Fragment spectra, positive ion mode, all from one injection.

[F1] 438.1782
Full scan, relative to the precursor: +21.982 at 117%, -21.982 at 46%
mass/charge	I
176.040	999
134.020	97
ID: Formula candidates: C20H29N3O6P+ 0.09. Eluted at 5.6 min.

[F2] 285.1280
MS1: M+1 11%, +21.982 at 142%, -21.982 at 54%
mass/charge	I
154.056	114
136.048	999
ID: Best ion formula, uncertain: C8H18N6NaO4+. Estimated probability 0.65. Eluted at 5.6 min.
Structure candidates for C4H9N3O2 [2M+Na]+, most likely first: 3-Guanidinopropionic acid, NC(N)=NCCC(=O)O (0.23); something else (0.77)

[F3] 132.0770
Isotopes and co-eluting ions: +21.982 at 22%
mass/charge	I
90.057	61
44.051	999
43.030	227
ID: The ion is C4H10N3O2+. This scan alone may not settle the call. Some main peaks are unassigned, so the spectrum may be mixed. Eluted at 5.6 min.

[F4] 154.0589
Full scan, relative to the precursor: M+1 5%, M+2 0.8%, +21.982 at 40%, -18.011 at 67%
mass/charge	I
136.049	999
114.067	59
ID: Likely Creatine, CN(CC(=O)O)C(=N)N (C4H9N3O2, [M+Na]+). Class: Carboxylic acids and derivatives. This scan alone may not settle the call. Estimated probability 0.73. Eluted at 5.6 min.
Structure candidates for C4H9N3O2 [M+Na]+, most likely first: Creatine, CN(CC(=O)O)C(=N)N (0.73); 2-carbamimidamidopropanoic acid, CC(NC(=N)N)C(=O)O (0.04); something else (0.23)
Fragment ions: 136.049 C4H7N3NaO+; 114.067 C4H8N3O+

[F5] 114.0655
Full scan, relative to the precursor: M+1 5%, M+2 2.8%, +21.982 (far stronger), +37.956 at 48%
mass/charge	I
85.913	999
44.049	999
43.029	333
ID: Best ion formula, uncertain: C4H8N3O+. Estimated probability 0.77. Eluted at 5.6 min.
Structure candidates for C4H7N3O [M+H]+, most likely first: Creatinine, CN1CC(=O)NC1=N (0.34); something else (0.66)
Fragment ions: 44.049 C2H6N+

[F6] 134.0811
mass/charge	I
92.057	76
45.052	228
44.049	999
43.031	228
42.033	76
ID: C5H12NO3+; most likely C5H11NO3 as [M+H]+. No structure assigned. Estimated probability 0.90. The spectrum may be mixed. Eluted at 5.6 min.
Fragment ions: 44.049 C2H6N+; 42.033 C2H4N+

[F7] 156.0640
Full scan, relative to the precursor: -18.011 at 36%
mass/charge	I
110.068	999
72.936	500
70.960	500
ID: The ion is C5H11NNaO3+. Another ion of the same compound would help confirm this. Some main peaks are unassigned, so the spectrum may be mixed. Eluted at 5.7 min.

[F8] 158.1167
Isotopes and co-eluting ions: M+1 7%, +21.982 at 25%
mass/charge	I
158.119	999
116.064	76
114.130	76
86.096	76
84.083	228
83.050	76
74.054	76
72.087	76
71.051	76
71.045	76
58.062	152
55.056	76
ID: The ion is C8H16NO2+. This scan alone may not settle the call. Eluted at 5.7 min.

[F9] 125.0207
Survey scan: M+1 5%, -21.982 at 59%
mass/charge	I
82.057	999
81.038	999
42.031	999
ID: The ion is C4H6NaO3+. Another ion of the same compound would help confirm this. Some main peaks are unassigned, so the spectrum may be mixed. Eluted at 5.7 min.

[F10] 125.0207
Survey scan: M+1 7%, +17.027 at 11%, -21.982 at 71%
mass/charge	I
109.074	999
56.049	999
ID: The ion is C4H6NaO3+. Another ion of the same compound would help confirm this. Some main peaks are unassigned, so the spectrum may be mixed. Eluted at 5.7 min.

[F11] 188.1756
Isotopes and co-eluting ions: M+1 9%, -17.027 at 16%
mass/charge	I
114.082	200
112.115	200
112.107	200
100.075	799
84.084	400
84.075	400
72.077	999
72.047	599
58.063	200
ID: The ion is C9H22N3O+. This scan alone may not settle the call. Some main peaks are unassigned, so the spectrum may be mixed. Eluted at 5.7 min.

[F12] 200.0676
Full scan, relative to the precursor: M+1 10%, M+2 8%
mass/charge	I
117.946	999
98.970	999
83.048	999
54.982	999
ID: C7H15KNO3+; most likely C7H15NO3 as [M+K]+. No structure assigned. Class: Organonitrogen compounds. Another ion of the same compound would help confirm this. Estimated probability 0.76. Eluted at 5.7 min.
Fragment ions: 83.048 C5H7O+

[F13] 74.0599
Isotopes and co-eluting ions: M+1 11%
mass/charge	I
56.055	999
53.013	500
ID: The ion is C3H8NO+. This scan alone may not settle the call. Some main peaks are unassigned, so the spectrum may be mixed. Eluted at 5.7 min.

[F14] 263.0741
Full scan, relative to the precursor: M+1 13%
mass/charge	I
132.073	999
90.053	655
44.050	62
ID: By mass alone: 90.053 C3H8NO2+, 44.050 C2H6N+. Eluted at 5.7 min.

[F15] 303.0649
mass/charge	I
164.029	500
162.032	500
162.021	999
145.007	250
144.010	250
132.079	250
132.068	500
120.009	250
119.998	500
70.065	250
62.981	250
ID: By mass alone: 70.065 C4H8N+. Formula candidates: C11H15N2O6S+ 0.24. Eluted at 5.7 min.

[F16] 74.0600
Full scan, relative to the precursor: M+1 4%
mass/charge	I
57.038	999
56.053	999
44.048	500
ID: The ion is C3H8NO+. May be an in-source fragment. Eluted at 5.7 min.

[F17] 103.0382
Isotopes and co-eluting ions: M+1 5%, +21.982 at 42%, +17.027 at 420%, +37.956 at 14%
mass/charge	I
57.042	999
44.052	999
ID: The ion is C4H7O3+. May be an in-source fragment. Some main peaks are unassigned, so the spectrum may be mixed. Eluted at 5.7 min.

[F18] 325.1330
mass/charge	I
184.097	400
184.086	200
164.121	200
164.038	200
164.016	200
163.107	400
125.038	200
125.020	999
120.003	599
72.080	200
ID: By mass alone: 72.080 C4H10N+. Formula candidates: C14H21N4O3S+ 0.13. Eluted at 5.7 min.

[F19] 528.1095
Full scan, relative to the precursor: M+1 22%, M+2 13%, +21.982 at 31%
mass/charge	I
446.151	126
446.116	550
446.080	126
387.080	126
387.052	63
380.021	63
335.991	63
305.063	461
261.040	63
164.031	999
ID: Formula candidates: C21H26N3O9S2+ 0.22. Eluted at 5.7 min.

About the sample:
Species: Homo sapiens
MS platform: ABI Sciex 6600 TripleTOF
Sample: strain: PLC/PRF/5 (PLC) hepatocellular carcinoma cell line; material: Cultured cells; genotype: circLARP2 knockout; chromatography: HILIC; ACQUITY UPLC BEH Amide (100 x 2.1mm,1.7um)
Data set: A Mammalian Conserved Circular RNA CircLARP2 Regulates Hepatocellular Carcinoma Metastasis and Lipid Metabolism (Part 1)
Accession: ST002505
